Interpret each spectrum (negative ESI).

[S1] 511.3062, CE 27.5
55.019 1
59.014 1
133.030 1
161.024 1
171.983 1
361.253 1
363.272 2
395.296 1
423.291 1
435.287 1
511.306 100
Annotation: Best ion formula, uncertain: C31H43O6-.
Fragment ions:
m/z 511.306 C31H43O6- precursor
m/z 423.291 C28H39O3-
m/z 395.296 C27H39O2-
m/z 161.024 C9H5O3-
m/z 133.030 C8H5O2-
m/z 59.014 C2H3O2-
m/z 55.019 C3H3O-

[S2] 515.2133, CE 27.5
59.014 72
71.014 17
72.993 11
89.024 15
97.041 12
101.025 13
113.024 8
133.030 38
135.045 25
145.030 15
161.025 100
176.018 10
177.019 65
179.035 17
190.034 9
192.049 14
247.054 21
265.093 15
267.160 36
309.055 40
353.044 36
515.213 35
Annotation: Best ion formula, uncertain: C24H35O12-.
Fragment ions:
m/z 515.213 C24H35O12- precursor
m/z 267.160 C15H23O4-
m/z 265.093 C10H17O8-
m/z 179.035 C9H7O4-
m/z 177.019 C9H5O4-
m/z 161.025 C9H5O3-
m/z 145.030 C9H5O2-
m/z 135.045 C8H7O2-
m/z 133.030 C8H5O2-
m/z 113.024 C5H5O3-
m/z 101.025 C4H5O3-
m/z 89.024 C3H5O3-
m/z 72.993 C2HO3-
m/z 71.014 C3H3O2-
m/z 59.014 C2H3O2-

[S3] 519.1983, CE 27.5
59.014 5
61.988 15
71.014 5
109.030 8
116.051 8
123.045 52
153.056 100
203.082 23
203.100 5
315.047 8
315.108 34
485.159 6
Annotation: By mass alone: 123.045 C7H7O2-, 116.051 C8H6N-, 109.030 C6H5O2-, 71.014 C3H3O2-, 59.014 C2H3O2-. Formula: undetermined. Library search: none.

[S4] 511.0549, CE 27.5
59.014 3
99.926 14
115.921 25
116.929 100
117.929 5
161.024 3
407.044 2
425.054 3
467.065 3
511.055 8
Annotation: Likely inorganic or metal-containing ion.

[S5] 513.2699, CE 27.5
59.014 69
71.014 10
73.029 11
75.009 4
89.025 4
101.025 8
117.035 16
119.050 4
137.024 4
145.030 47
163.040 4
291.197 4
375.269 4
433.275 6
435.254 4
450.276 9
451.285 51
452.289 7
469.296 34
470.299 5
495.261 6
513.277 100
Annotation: By mass alone: 137.024 C7H5O3-, 119.050 C8H7O-, 101.025 C4H5O3-, 89.025 C3H5O3-, 75.009 C2H3O3-, 73.029 C3H5O2-, 71.014 C3H3O2-, 59.014 C2H3O2-. Formula: undetermined. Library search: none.

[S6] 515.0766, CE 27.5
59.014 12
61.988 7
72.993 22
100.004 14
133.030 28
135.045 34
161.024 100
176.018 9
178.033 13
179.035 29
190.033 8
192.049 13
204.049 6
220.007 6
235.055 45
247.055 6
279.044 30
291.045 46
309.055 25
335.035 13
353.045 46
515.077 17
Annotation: By mass alone: 100.004 C3H2NO3-, 72.993 C2HO3-, 59.014 C2H3O2-. Tentative formulas, best first: C23H19N2O10S- 0.10. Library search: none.

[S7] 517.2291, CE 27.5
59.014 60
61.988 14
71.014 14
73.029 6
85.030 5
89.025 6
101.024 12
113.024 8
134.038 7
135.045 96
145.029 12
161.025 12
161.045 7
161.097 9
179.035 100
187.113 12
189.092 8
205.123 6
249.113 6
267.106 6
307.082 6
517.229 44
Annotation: Best ion formula, uncertain: C24H37O12-.
Fragment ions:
m/z 517.229 C24H37O12- precursor
m/z 205.123 C13H17O2-
m/z 189.092 C12H13O2-
m/z 187.113 C13H15O-
m/z 179.035 C9H7O4-
m/z 161.097 C11H13O-
m/z 161.045 C6H9O5-
m/z 161.025 C9H5O3-
m/z 145.029 C9H5O2-
m/z 135.045 C8H7O2-
m/z 113.024 C5H5O3-
m/z 101.024 C4H5O3-
m/z 89.025 C3H5O3-
m/z 85.030 C4H5O2-
m/z 73.029 C3H5O2-
m/z 71.014 C3H3O2-
m/z 59.014 C2H3O2-

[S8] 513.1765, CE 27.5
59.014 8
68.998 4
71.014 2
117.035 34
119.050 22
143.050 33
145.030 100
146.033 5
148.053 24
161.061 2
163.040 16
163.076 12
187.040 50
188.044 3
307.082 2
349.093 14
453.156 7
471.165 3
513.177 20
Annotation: Best ion formula, uncertain: C27H29O10-.
Fragment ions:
m/z 513.177 C27H29O10- precursor
m/z 453.156 C25H25O8-
m/z 187.040 C11H7O3-
m/z 163.076 C10H11O2-
m/z 163.040 C9H7O3-
m/z 148.053 C9H8O2-•
m/z 145.030 C9H5O2-
m/z 143.050 C10H7O-
m/z 119.050 C8H7O-
m/z 117.035 C8H5O-
m/z 68.998 C3HO2-
m/z 59.014 C2H3O2-

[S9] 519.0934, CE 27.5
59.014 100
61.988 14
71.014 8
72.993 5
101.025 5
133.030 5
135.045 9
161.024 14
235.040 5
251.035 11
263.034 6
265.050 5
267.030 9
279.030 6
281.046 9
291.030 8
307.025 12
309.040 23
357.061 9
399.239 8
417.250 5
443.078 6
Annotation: Best ion formula, uncertain: C27H19O11-.
Fragment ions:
m/z 443.078 C25H15O8-
m/z 309.040 C17H9O6-
m/z 281.046 C16H9O5-
m/z 161.024 C9H5O3-
m/z 135.045 C8H7O2-
m/z 133.030 C8H5O2-
m/z 101.025 C4H5O3-
m/z 72.993 C2HO3-
m/z 71.014 C3H3O2-
m/z 59.014 C2H3O2-

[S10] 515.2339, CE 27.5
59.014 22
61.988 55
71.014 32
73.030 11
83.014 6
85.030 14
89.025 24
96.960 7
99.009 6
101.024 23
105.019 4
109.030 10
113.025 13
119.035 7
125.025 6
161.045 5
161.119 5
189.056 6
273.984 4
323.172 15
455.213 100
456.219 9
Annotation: Neutral losses: C2H4O2 to 455.213. By mass alone: 125.025 C6H5O3-, 113.025 C5H5O3-, 109.030 C6H5O2-, 101.024 C4H5O3-, 99.009 C4H3O3-, 89.025 C3H5O3-, 85.030 C4H5O2-, 83.014 C4H3O2-, 73.030 C3H5O2-, 71.014 C3H3O2-, 59.014 C2H3O2-. Tentative formulas, best first: C26H35N4O5S- 0.34. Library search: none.

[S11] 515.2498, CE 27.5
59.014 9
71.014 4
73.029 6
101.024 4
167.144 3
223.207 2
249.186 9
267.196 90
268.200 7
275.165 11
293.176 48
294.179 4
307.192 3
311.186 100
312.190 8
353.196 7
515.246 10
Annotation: Best ion formula, uncertain: C25H39O11-.
Fragment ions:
m/z 515.246 C25H39O11- precursor
m/z 311.186 C17H27O5-
m/z 293.176 C17H25O4-
m/z 275.165 C17H23O3-
m/z 267.196 C16H27O3-
m/z 249.186 C16H25O2-
m/z 101.024 C4H5O3-
m/z 73.029 C3H5O2-
m/z 71.014 C3H3O2-
m/z 59.014 C2H3O2-

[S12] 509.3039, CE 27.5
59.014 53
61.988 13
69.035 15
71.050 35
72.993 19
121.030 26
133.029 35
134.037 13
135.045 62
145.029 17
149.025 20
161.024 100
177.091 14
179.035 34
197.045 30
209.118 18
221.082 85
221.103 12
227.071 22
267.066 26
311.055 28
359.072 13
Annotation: By mass alone: 72.993 C2HO3-, 71.050 C4H7O-, 69.035 C4H5O-, 59.014 C2H3O2-. Formula: undetermined. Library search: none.

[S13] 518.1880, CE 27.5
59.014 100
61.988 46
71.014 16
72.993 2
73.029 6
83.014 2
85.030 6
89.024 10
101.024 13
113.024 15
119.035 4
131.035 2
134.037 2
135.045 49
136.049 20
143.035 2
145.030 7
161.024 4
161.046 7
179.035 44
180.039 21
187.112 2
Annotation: Best ion formula, uncertain: C22H32NO13-.
Fragment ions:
m/z 179.035 C9H7O4-
m/z 161.046 C6H9O5-
m/z 161.024 C9H5O3-
m/z 145.030 C9H5O2-
m/z 135.045 C8H7O2-
m/z 113.024 C5H5O3-
m/z 101.024 C4H5O3-
m/z 89.024 C3H5O3-
m/z 85.030 C4H5O2-
m/z 73.029 C3H5O2-
m/z 71.014 C3H3O2-
m/z 59.014 C2H3O2-

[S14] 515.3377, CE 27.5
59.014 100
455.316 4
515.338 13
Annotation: Best ion formula, uncertain: C31H47O6-.
Fragment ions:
m/z 515.338 C31H47O6- precursor
m/z 59.014 C2H3O2-

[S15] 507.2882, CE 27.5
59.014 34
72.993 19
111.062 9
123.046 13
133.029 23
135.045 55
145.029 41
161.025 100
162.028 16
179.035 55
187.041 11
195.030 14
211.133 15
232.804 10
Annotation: By mass alone: 123.046 C7H7O2-, 72.993 C2HO3-, 59.014 C2H3O2-. Formula: undetermined. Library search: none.

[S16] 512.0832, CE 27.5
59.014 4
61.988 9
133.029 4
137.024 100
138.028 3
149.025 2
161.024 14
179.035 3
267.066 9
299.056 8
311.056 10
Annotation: By mass alone: 137.024 C7H5O3-. Tentative formulas, best first: C24H23BrN3O5- 0.23. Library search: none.

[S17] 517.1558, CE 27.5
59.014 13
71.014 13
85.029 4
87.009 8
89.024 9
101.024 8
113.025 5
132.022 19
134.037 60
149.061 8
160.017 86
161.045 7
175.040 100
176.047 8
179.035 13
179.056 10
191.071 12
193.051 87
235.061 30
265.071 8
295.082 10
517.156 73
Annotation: [M-H]- of C22H30O14; a weak lead is COc1cc(C=CC(=O)OCC2OC(CO)(OC3OC(CO)C(O)C(O)C3O)C(O)C2O)ccc1O or something close to it.
Ranked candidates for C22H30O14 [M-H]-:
16% Arillatose B, COc1cc(C=CC(=O)OCC2OC(OC3(CO)OC(CO)C(O)C3O)C(O)C(O)C2O)ccc1O
7% COc1cc(C=CC(=O)OCC2OC(CO)(OC3OC(CO)C(O)C(O)C3O)C(O)C2O)ccc1O
77% not listed
Fragment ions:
m/z 517.156 C22H29O14- precursor
m/z 235.061 C12H11O5-
m/z 193.051 C10H9O4-
m/z 191.071 C11H11O3-
m/z 179.056 C6H11O6-
m/z 179.035 C9H7O4-
m/z 175.040 C10H7O3-
m/z 161.045 C6H9O5-
m/z 149.061 C9H9O2-
m/z 134.037 C8H6O2-•
m/z 113.025 C5H5O3-
m/z 101.024 C4H5O3-
m/z 89.024 C3H5O3-
m/z 87.009 C3H3O3-
m/z 85.029 C4H5O2-
m/z 71.014 C3H3O2-
m/z 59.014 C2H3O2-

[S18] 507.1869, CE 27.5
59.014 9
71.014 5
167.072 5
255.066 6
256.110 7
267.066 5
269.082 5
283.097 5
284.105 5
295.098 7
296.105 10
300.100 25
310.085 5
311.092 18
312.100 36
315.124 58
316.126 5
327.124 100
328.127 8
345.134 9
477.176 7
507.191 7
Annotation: [M-H]- of C25H32O11; a weak lead is Massonianoside D, COc1cc(C2Oc3c(O)cc(CCCO)cc3C2CO)ccc1OC1OC(CO)C(O)C(O)C1O or something close to it.
Fragment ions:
m/z 507.191 C25H31O11- precursor
m/z 327.124 C19H19O5-
m/z 315.124 C18H19O5-
m/z 311.092 C18H15O5-
m/z 295.098 C18H15O4-
m/z 267.066 C16H11O4-
m/z 167.072 C9H11O3-
m/z 71.014 C3H3O2-
m/z 59.014 C2H3O2-

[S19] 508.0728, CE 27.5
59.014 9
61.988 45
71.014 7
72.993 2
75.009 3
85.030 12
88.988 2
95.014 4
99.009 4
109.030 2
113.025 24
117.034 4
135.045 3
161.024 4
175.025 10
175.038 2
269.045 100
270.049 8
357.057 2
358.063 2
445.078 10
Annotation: By mass alone: 113.025 C5H5O3-, 85.030 C4H5O2-, 71.014 C3H3O2-, 59.014 C2H3O2-. Formula: undetermined. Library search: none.

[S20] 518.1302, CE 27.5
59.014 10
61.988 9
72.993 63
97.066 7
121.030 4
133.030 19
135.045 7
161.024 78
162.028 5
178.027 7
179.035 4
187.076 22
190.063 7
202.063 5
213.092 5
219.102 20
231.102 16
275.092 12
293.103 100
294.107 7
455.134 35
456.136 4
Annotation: By mass alone: 97.066 C6H9O-, 72.993 C2HO3-, 59.014 C2H3O2-. Formula: undetermined. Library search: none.

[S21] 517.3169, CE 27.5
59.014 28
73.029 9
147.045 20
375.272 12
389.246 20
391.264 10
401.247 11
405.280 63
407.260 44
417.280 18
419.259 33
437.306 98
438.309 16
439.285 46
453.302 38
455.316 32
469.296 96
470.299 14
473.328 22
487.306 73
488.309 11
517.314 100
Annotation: Neutral losses: CH2O to 487.306, CO2 to 473.328, CH2O2 + H2O to 453.302. By mass alone: 73.029 C3H5O2-, 59.014 C2H3O2-. Formula: undetermined. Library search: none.

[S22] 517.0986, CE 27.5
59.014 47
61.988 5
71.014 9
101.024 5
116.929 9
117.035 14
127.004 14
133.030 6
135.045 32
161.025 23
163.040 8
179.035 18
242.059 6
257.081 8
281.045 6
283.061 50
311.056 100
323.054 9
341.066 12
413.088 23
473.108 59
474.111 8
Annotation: Tentatively O=C(O)CC(=O)OCC1OC(c2c(O)cc(O)c3c(=O)cc(-c4ccc(O)cc4)oc23)C(O)C(O)C1O (C24H22O13, [M-H]-). Likely class: Flavonoids.
Ranked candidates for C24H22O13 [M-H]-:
58% O=C(O)CC(=O)OCC1OC(c2c(O)cc(O)c3c(=O)cc(-c4ccc(O)cc4)oc23)C(O)C(O)C1O
42% not listed
Fragment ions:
m/z 413.088 C21H17O9-
m/z 311.056 C17H11O6-
m/z 283.061 C16H11O5-
m/z 179.035 C9H7O4-
m/z 163.040 C9H7O3-
m/z 161.025 C9H5O3-
m/z 135.045 C8H7O2-
m/z 133.030 C8H5O2-
m/z 127.004 C5H3O4-
m/z 117.035 C8H5O-
m/z 101.024 C4H5O3-
m/z 71.014 C3H3O2-
m/z 59.014 C2H3O2-

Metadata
Species named by the depositors: Perilla frutescens
MS platform: Q Exactive
Data set: Reference metabolome of Perilla frutescens, several tissues, redundant spectra removed
